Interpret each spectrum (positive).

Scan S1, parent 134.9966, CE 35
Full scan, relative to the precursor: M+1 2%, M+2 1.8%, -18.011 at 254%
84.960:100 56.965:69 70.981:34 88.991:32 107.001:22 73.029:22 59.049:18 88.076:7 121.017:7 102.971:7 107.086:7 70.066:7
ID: Likely metal adduct ion. Eluted at 11.9 min.

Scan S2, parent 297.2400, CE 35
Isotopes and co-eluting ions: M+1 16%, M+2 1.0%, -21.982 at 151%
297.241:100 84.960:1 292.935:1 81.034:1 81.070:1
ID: Composition C16H34NaO3+; not identified further. This ion alone may not settle the call. Eluted at 11.9 min.

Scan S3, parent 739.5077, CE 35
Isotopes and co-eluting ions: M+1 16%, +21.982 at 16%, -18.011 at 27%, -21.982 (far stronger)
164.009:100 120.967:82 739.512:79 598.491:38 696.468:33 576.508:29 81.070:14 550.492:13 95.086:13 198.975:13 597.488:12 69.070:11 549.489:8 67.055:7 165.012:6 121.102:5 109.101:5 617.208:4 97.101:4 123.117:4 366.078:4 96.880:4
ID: Tentative composition C39H74NNaO8P+. What was isolated is the M+1 isotope of that ion. Eluted at 11.9 min.

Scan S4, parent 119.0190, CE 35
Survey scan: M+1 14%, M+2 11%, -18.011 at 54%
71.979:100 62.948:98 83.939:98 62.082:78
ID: Likely inorganic or metal-containing ion. Eluted at 11.9 min.

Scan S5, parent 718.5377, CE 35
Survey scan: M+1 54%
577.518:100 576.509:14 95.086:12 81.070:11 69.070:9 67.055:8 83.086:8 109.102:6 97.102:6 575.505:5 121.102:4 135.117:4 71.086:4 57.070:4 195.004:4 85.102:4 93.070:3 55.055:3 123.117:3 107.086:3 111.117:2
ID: Composition C39H77NO8P+; not identified further. Eluted at 11.9 min.

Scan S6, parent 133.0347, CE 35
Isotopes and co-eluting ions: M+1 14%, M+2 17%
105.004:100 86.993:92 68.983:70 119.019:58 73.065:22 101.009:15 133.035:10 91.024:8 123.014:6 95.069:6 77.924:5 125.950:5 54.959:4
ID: Reads as magnesium adduct ion (MgC3H9O4+). Eluted at 11.9 min.

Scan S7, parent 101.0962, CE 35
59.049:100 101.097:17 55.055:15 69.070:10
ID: Ion C6H13O+, likely [M+H]+ of C6H12O; structure open. Likely class: Organooxygen compounds. The spectrum may be mixed. Eluted at 11.9 min.
Structure candidates for C6H12O [M+H]+, most likely first: Methyl isobutyl ketone, CC(=O)CC(C)C (30%); 1-methoxypent-1-ene, CCCC=COC (21%); 1-methoxy-3-methylbut-1-ene, COC=CC(C)C (7%); other (42%)
Peak assignments: 101.097 C6H13O+ (precursor); 69.070 C5H9+ (loss of CH4O); 59.049 C3H7O+ (loss of C3H6); 55.055 C4H7+ (loss of C2H6O)

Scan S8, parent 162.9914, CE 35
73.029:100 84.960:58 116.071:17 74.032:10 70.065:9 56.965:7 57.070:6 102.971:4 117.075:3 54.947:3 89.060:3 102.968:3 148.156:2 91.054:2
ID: Unassigned. The spectrum may be mixed. Eluted at 11.9 min.

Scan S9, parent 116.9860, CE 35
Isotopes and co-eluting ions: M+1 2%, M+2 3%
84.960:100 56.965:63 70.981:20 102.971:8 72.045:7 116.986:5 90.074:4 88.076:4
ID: Likely inorganic or metal-containing ion. Eluted at 12.0 min.

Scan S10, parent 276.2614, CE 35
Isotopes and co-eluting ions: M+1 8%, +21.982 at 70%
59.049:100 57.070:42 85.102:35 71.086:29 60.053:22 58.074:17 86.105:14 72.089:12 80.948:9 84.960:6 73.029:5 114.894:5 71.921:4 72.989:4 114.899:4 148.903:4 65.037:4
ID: Ion C16H35O3+, likely [M+H]+ of C16H34O3; structure open. What was isolated is the M+1 isotope of that ion. Eluted at 12.0 min.

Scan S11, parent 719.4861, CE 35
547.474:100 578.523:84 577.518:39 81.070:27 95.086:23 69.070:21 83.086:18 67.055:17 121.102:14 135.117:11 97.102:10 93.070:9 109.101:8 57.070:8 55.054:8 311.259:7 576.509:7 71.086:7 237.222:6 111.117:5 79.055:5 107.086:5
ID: Tentative composition C38H72O10P+. The spectrum may be mixed. Eluted at 12.0 min.
Peak assignments: 547.474 C35H63O4+; 311.259 C19H35O3+; 237.222 C16H29O+; 135.117 C10H15+; 121.102 C9H13+; 111.117 C8H15+; 109.101 C8H13+; 107.086 C8H11+; 97.102 C7H13+; 95.086 C7H11+; 93.070 C7H9+; 83.086 C6H11+; 81.070 C6H9+; 79.055 C6H7+; 71.086 C5H11+; 69.070 C5H9+; 67.055 C5H7+; 57.070 C4H9+; 55.054 C4H7+

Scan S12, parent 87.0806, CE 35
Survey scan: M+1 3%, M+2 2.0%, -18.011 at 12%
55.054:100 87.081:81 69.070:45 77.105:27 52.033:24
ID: Ion C5H11O+, likely [M+H]+ of C5H10O; structure open. Eluted at 12.0 min.
Structure candidates for C5H10O [M+H]+, most likely first: 2-Pentanone, CCCC(C)=O (34%); 3-Pentanone, CCC(=O)CC (11%); Cyclopentanol, OC1CCCC1 (5%); other (50%)
Peak assignments: 87.081 C5H11O+ (precursor); 69.070 C5H9+ (loss of H2O); 55.054 C4H7+ (loss of CH4O)

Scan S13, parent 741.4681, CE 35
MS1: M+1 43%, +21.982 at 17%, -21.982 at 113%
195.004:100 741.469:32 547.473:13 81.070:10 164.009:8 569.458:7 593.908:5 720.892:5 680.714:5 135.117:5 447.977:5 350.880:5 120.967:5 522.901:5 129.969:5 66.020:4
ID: Ion C38H71NaO10P+, likely [M+Na]+ of C38H71O10P; structure open. Likely class: Glycerophospholipids. Eluted at 12.0 min.
Peak assignments: 741.469 C38H71NaO10P+ (precursor); 195.004 C3H9NaO6P+; 135.117 C10H15+; 81.070 C6H9+

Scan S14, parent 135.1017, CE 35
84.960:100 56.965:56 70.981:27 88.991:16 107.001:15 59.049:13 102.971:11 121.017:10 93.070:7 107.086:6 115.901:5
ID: Tentative composition C6H15O3+. Much of the strong signal is not assigned to this ion. The spectrum may be mixed. Eluted at 12.0 min.

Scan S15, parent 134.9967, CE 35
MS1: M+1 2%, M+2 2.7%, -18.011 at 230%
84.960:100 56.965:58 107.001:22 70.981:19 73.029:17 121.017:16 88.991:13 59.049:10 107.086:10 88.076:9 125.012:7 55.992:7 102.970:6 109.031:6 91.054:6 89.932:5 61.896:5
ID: Likely metal adduct ion. Eluted at 12.0 min.

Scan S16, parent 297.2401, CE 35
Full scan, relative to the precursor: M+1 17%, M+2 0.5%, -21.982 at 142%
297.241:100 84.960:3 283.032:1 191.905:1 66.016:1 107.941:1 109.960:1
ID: Composition C16H34NaO3+; not identified further. This ion alone may not settle the call. Eluted at 12.0 min.

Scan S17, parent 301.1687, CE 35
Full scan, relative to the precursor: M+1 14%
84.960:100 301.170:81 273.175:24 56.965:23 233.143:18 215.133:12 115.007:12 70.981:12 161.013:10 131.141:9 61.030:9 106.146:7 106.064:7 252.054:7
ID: Reads as calcium adduct ion (CaC14H29O4+). Eluted at 12.0 min.

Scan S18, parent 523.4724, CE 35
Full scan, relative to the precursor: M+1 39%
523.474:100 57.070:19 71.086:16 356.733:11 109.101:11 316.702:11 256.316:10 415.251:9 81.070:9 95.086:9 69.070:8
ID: Tentative composition C33H63O4+. Eluted at 12.0 min.
Peak assignments: 523.474 C33H63O4+ (precursor); 109.101 C8H13+; 95.086 C7H11+; 81.070 C6H9+; 71.086 C5H11+; 69.070 C5H9+; 57.070 C4H9+

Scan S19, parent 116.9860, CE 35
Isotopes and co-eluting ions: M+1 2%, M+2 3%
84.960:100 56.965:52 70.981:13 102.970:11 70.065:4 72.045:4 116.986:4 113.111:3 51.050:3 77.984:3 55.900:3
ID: Likely inorganic or metal-containing ion. Eluted at 12.0 min.

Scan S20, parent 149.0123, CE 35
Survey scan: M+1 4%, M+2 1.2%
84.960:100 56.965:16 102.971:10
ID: Reads as calcium adduct ion (CaC3H9O4+). Eluted at 12.0 min.

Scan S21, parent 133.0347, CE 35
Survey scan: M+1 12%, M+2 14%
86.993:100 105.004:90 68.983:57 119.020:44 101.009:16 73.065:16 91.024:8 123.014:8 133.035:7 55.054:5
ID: Reads as magnesium adduct ion (MgC3H9O4+). Eluted at 12.0 min.

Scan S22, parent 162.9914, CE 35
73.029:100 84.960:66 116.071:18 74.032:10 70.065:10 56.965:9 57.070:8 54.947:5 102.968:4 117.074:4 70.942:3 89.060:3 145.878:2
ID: No annotation. The spectrum may be mixed. Eluted at 12.0 min.

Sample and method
Sample origin: Vibrio cholerae
MS platform: Thermo Fusion Orbitrap
Study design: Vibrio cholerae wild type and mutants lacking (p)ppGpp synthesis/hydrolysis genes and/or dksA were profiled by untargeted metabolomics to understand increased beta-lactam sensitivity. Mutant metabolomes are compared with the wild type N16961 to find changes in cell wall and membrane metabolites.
Material: bacterial cells
Strain: N16961 background
Method: rp pos
Run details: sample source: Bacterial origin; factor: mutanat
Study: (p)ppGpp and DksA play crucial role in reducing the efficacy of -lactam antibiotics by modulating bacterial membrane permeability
